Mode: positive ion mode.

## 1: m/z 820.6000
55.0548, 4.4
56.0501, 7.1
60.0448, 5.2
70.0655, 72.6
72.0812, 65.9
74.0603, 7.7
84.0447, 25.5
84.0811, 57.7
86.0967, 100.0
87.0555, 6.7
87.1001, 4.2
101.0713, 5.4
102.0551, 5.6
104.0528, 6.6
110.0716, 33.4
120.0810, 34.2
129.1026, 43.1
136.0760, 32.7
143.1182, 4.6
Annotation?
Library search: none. Formula: undetermined. Fragments with one fitting formula: 136.0760 C8H10NO+, 120.0810 C8H10N+, 110.0716 C5H8N3+, 102.0551 C4H8NO2+, 101.0713 C4H9N2O+, 87.0555 C3H7N2O+, 86.0967 C5H12N+, 84.0811 C5H10N+, 84.0447 C4H6NO+, 74.0603 C3H8NO+, 72.0812 C4H10N+, 70.0655 C4H8N+, 60.0448 C2H6NO+, 56.0501 C3H6N+. Possible markers: 136.0760 (tyrosine immonium), 120.0810 (phenylalanine immonium), 110.0716 (histidine immonium). tR 4.7 min.

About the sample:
Source: Mus musculus
Acquired on: Q Exactive
Run details: material: colon; method: reverse phase C18, positive ESI, Q Exactive; extract: methanol-water (1:1)
Study: ABX 3D Mouse Plates 1-16
